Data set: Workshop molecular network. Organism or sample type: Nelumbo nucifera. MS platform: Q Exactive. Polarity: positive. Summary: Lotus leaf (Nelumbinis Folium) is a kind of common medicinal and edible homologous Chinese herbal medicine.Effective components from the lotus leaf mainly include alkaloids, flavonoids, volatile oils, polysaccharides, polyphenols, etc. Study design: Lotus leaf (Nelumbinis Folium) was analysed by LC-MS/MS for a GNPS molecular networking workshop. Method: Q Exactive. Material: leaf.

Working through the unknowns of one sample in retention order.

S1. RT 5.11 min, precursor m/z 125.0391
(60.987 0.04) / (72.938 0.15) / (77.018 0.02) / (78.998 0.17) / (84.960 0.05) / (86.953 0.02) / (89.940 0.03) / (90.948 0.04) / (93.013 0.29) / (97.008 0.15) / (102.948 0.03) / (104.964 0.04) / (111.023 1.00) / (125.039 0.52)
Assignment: Neutral losses: C2H4 to 97.008, CH4O to 93.013, C2H6O to 78.998.

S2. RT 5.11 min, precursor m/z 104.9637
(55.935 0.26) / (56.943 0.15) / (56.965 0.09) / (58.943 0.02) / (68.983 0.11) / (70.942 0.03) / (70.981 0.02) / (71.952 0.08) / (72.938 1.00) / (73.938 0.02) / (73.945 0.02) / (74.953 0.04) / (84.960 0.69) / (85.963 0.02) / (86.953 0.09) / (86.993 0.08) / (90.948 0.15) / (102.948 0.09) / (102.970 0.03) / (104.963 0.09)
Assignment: Likely inorganic or metal-containing ion. Confidence 0.80.

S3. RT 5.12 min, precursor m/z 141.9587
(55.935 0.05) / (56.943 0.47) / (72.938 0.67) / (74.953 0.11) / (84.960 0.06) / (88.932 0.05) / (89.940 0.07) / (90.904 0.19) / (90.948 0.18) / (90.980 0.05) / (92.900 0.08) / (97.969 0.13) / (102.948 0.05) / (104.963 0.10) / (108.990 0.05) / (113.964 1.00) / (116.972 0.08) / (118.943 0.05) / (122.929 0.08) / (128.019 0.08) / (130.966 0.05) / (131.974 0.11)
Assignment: Likely inorganic or metal-containing ion. Confidence 0.80.

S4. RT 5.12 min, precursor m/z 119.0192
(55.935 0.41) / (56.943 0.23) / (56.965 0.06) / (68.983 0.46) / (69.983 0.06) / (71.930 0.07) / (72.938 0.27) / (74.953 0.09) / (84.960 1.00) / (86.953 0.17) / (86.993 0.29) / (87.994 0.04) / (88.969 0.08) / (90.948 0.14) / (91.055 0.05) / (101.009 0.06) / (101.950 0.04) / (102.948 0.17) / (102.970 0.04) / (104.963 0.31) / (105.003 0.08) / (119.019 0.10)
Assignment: Likely inorganic or metal-containing ion. Confidence 0.80.

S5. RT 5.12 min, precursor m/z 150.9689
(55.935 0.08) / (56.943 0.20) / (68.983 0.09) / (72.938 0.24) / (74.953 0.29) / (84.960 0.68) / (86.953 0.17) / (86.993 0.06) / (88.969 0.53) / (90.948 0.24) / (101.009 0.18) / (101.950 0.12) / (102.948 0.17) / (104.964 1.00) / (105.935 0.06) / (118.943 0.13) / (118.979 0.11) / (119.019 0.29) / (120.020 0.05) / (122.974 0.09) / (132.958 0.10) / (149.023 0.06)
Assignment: Likely inorganic or metal-containing ion. Confidence 0.80.

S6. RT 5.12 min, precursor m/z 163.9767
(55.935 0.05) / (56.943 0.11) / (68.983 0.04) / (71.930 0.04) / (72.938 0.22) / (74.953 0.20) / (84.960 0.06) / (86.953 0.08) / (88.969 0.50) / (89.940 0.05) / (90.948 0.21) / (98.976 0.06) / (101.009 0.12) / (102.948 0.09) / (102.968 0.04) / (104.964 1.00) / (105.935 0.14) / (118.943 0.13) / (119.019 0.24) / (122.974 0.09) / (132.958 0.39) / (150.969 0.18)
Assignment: Likely inorganic or metal-containing ion. Confidence 0.80.

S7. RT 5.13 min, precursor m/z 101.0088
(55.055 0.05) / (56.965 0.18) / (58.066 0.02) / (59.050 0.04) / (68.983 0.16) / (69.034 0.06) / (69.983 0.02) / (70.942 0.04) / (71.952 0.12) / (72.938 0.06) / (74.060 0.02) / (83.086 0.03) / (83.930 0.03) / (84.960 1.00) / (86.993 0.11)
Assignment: Neutral losses: CH4O to 68.983.

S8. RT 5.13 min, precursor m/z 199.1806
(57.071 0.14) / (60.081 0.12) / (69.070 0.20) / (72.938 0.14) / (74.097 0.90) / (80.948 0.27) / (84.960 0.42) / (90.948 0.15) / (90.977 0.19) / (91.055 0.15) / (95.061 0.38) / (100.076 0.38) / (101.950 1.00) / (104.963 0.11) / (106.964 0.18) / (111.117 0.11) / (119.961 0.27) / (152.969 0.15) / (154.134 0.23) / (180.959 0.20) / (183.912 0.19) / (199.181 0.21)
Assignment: Tentative composition C11H23N2O+. This spectrum alone may not be enough to confirm it. Much of the strong signal is not assigned to this ion.

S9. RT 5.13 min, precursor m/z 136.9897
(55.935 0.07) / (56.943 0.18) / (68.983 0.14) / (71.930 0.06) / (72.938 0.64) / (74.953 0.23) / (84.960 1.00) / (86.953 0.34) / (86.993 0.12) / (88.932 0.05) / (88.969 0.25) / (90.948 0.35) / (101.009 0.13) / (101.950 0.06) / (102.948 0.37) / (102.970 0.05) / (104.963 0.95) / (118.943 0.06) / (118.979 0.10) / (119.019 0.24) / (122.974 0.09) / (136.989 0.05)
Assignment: Likely inorganic or metal-containing ion. Confidence 0.80.

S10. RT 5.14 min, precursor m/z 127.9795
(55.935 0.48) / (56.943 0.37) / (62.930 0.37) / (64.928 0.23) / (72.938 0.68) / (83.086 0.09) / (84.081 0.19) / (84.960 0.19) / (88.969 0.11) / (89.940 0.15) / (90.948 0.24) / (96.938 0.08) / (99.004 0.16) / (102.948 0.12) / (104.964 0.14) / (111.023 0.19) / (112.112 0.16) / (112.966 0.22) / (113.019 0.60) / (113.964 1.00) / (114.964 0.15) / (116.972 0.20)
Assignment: Reads as iron adduct ion (FeC3H6NO+). Confidence 0.97.

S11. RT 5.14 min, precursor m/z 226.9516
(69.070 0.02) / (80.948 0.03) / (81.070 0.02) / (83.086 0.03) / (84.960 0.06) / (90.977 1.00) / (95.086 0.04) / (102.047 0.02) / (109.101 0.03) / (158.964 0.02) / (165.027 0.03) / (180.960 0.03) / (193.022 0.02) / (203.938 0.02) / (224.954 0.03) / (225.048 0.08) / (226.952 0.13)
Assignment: Likely inorganic or metal-containing ion. Confidence 0.80.

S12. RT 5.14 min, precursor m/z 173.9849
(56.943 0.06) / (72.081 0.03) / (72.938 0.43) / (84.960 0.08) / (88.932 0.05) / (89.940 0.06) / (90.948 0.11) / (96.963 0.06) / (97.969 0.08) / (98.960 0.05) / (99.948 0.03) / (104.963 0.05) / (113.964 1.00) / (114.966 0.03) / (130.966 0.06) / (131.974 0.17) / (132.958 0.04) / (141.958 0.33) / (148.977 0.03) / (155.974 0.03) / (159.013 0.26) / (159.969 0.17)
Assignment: Likely inorganic or metal-containing ion. Confidence 0.80.

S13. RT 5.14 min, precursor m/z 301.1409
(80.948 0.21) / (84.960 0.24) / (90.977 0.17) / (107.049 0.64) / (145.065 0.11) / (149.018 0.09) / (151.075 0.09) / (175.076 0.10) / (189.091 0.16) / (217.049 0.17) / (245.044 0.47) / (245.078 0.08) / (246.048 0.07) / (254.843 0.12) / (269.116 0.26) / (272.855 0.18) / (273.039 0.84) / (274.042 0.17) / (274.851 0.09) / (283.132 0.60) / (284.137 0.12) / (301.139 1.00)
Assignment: Neutral losses: CH4O to 269.116, C4H8 to 245.078. Low-mass fragments fit 145.065 C10H9O+, 107.049 C7H7O+.

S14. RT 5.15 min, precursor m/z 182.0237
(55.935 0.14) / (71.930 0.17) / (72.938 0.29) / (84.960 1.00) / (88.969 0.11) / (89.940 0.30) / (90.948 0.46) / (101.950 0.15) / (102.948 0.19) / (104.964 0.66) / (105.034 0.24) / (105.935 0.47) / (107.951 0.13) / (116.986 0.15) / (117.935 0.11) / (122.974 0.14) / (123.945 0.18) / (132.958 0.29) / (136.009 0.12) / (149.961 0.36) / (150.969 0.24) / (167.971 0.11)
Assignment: Likely inorganic or metal-containing ion. Confidence 0.80.

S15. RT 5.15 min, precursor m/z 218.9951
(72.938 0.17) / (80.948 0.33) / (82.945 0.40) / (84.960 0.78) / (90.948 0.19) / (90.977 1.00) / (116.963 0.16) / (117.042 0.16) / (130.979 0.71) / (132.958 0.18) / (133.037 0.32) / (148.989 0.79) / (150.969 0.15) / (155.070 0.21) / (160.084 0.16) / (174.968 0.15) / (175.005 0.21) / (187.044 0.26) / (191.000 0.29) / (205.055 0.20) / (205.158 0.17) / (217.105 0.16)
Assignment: Reads as iron adduct ion (FeC6H11O5+). Confidence 0.94.

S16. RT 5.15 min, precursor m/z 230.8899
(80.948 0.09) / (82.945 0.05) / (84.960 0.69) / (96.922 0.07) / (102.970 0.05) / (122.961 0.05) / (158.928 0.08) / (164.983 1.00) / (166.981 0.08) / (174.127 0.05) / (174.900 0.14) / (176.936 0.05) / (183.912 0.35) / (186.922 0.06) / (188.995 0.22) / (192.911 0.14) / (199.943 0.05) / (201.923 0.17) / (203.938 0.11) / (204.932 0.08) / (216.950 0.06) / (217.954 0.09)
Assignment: Likely inorganic or metal-containing ion. Confidence 0.80.

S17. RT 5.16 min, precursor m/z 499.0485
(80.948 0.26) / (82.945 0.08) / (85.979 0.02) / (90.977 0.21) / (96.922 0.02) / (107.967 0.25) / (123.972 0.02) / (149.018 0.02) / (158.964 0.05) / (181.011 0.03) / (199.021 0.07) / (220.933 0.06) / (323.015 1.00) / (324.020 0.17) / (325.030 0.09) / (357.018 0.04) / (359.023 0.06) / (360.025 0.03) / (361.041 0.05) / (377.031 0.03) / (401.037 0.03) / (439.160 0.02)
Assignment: Likely formula C21H16O13 ([M+Na]+, ion C21H16NaO13+).

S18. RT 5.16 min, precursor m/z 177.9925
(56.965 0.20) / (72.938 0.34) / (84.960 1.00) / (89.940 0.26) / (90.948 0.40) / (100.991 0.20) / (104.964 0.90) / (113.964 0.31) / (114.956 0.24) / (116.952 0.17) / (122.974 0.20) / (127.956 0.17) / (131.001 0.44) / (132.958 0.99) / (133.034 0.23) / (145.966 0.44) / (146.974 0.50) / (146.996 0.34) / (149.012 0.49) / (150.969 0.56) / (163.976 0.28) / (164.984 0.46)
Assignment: Likely inorganic or metal-containing ion. Confidence 0.80.

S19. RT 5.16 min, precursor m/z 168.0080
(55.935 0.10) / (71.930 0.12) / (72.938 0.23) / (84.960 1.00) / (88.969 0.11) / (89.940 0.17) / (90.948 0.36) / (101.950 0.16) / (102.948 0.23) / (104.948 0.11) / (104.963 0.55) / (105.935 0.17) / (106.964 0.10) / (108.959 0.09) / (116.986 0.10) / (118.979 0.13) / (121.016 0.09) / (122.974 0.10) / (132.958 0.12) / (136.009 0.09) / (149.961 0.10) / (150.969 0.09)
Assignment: Likely inorganic or metal-containing ion. Confidence 0.80.

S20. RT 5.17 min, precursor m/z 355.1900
(73.047 0.05) / (80.948 0.24) / (81.070 0.06) (C6H9+) / (82.945 0.09) / (84.960 0.06) / (90.977 0.41) / (91.058 0.08) / (93.070 0.05) (C7H9+) / (107.086 0.08) (C8H11+) / (107.967 0.12) / (133.065 0.05) (C9H9O+) / (157.065 0.69) (C11H9O+ loss of C11H18O3) / (158.068 0.09) / (159.081 0.11) (C11H11O+ loss of C11H16O3) / (199.075 0.06) (C13H11O2+ loss of C9H16O2) / (220.934 0.11) / (232.927 0.04) / (253.158 1.00) (C18H21O+ loss of C4H6O3) / (254.161 0.21) / (271.169 0.04) / (285.009 0.04) / (295.168 0.05)
Assignment: Likely formula C22H26O4 ([M+H]+, ion C22H27O4+). This scan alone may not settle the call. Confidence 0.91.
Ranked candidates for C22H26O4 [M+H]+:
  26% CC(=O)Oc1ccc2c(c1)CCC1C2=CCC2(C)C(OC(C)=O)CCC12
  74% other

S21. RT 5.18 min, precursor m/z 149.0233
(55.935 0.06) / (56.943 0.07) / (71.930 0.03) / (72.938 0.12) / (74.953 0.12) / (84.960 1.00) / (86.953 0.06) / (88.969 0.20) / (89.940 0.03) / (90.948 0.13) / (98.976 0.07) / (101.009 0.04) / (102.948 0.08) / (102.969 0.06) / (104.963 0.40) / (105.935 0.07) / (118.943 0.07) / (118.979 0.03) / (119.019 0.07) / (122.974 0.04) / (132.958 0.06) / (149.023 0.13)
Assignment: Composition C8H5O3+; not identified further. Possibly formed in the source. Much of the strong signal is not assigned to this ion.

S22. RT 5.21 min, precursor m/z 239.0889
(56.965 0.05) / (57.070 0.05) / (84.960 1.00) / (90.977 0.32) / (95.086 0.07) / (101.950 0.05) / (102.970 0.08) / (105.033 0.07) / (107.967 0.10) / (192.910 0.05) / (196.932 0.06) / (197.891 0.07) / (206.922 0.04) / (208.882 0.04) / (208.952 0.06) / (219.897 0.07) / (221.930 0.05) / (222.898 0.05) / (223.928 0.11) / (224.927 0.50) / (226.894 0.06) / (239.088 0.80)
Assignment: Low-mass fragments fit 95.086 C7H11+, 57.070 C4H9+.
